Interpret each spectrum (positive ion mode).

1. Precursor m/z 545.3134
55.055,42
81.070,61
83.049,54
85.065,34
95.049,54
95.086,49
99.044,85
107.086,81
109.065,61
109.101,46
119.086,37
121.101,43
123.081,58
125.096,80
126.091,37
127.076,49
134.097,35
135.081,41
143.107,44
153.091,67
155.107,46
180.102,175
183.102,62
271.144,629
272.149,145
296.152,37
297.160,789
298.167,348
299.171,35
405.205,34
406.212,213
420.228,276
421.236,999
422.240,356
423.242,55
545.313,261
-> Low-mass fragments fit 125.096 C8H13O+, 107.086 C8H11+, 99.044 C5H7O2+. Elutes at 3.5 min.

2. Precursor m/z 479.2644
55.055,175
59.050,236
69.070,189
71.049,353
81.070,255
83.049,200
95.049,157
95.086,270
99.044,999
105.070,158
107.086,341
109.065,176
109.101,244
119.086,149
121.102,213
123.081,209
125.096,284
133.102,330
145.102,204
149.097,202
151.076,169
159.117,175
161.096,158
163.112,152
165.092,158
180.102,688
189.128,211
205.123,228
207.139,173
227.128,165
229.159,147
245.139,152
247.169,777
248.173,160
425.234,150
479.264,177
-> Precursor loses 3 H2O to 425.234. Ion C26H39O8+, likely [M+H]+ of C26H38O8; structure open. Elutes at 3.5 min.

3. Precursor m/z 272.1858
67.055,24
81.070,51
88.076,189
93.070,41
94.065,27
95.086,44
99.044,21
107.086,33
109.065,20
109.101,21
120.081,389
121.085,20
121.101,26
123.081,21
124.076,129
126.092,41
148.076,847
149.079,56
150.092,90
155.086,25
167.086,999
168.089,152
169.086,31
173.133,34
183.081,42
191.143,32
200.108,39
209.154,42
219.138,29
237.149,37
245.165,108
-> Tentative composition C14H26NO4+. Elutes at 3.6 min.

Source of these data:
Sample origin: Homo sapiens
Acquired on: Q Exactive
Study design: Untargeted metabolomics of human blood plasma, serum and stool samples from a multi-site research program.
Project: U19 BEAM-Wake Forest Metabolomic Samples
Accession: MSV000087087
